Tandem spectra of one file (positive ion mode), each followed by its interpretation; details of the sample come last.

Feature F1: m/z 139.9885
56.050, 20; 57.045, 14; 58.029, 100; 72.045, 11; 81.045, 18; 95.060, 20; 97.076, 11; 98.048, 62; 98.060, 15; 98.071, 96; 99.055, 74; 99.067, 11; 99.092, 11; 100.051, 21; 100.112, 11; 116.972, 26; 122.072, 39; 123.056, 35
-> Formula: undetermined. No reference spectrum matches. tR 5.9 min.

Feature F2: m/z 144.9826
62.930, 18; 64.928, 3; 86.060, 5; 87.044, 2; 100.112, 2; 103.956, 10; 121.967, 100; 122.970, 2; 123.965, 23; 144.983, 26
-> Likely inorganic or metal-containing ion. tR 5.9 min.

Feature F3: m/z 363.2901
57.070, 5 = C4H9+; 69.070, 7 = C5H9+; 81.070, 11 = C6H9+; 89.060, 8; 93.070, 5 = C7H9+; 95.086, 8 = C7H11+; 107.086, 6 = C8H11+; 109.065, 5 = C7H9O+; 109.101, 6 = C8H13+; 121.102, 4; 123.081, 28 = C8H11O+; 147.117, 5 = C11H15+; 151.097, 5; 179.144, 53 = C12H19O+; 180.147, 7; 307.227, 11 = C19H31O3+; 331.264, 8 = C22H35O2+; 363.290, 100 = C23H39O3+ (precursor)
-> Likely methyl 11-(3,4-dimethyl-5-pentylfuran-2-yl)undec-10-enoate, CCCCCc1oc(C=CCCCCCCCCC(=O)OC)c(C)c1C or a close isomer (C23H38O3, [M+H]+). tR 5.9 min.
Chance of each structure for C23H38O3 [M+H]+: 0.71 methyl 11-(3,4-dimethyl-5-pentylfuran-2-yl)undec-10-enoate, CCCCCc1oc(C=CCCCCCCCCC(=O)OC)c(C)c1C; 0.29 other

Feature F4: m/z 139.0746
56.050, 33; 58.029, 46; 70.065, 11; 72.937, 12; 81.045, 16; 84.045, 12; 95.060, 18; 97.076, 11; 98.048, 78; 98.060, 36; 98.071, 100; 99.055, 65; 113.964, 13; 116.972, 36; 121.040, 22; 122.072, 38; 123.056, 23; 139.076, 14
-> Low-mass fragments fit 123.056 C6H7N2O+, 122.072 C6H8N3+, 99.055 C4H7N2O+, 98.071 C4H8N3+, 98.060 C5H8NO+, 97.076 C5H9N2+, 95.060 C5H7N2+, 84.045 C4H6NO+, 81.045 C4H5N2+, 70.065 C4H8N+. Formula: undetermined. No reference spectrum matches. tR 6.0 min.

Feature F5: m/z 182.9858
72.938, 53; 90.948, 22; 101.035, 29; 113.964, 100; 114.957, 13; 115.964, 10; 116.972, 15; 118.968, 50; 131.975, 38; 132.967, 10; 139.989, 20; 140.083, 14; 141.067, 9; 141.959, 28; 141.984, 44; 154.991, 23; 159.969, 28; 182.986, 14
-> Likely inorganic or metal-containing ion. tR 5.9 min.

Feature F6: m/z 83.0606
53.003, 2; 55.038, 13; 56.050, 47 = C3H6N+; 57.083, 1; 59.050, 7; 74.097, 6; 83.061, 100 = C4H7N2+ (precursor)
-> C4H7N2+; most likely C4H6N2 as [M+H]+. No structure assigned. This scan alone may not settle the call. tR 5.9 min.
Chance of each structure for C4H6N2 [M+H]+: 0.33 1-Methylimidazole, Cn1ccnc1; 0.06 4-methylimidazole, Cc1cnc[nH]1; 0.61 other

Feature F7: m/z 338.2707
58.029, 9 = C2H4NO+; 67.055, 13 = C5H7+; 69.070, 11 = C5H9+; 70.066, 21 = C4H8N+; 81.070, 18 = C6H9+; 83.086, 13 = C6H11+; 93.070, 9 = C7H9+; 95.086, 16 = C7H11+; 109.102, 12 = C8H13+; 126.128, 19 = C8H16N+; 135.117, 9 = C10H15+; 166.160, 14 = C11H20N+; 198.150, 22 = C11H20NO2+; 238.181, 18 = C14H24NO2+; 271.145, 12; 298.311, 41; 299.139, 100; 338.268, 24 = C20H36NO3+ (precursor)
-> Ion formula probably C20H36NO3+. This scan alone may not settle the call. tR 5.9 min.

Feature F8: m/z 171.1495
55.055, 5 = C4H7+; 70.066, 4 = C4H8N+; 72.045, 56 = C3H6NO+; 83.086, 14 = C6H11+; 84.045, 6 = C4H6NO+; 84.081, 4 = C5H10N+; 86.097, 32 = C5H12N+; 89.071, 80 = C3H9N2O+; 90.074, 3; 112.040, 4; 112.076, 9 = C6H10NO+; 114.092, 3 = C6H12NO+; 129.103, 3; 130.051, 6; 130.062, 9; 130.087, 5; 132.102, 8; 171.150, 100 = C9H19N2O+ (precursor)
-> C9H19N2O+; most likely C9H18N2O as [M+H]+. No structure assigned. tR 6.0 min.
Chance of each structure for C9H18N2O [M+H]+: 0.45 3-Cyclohexyl-1,1-dimethylurea, CN(C)C(=O)NC1CCCCC1; 0.55 other

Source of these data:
Organism or sample type: Mus musculus
Instrument: Q-Exactive
Sample: material: feces
Project: assorted dataset
Accession: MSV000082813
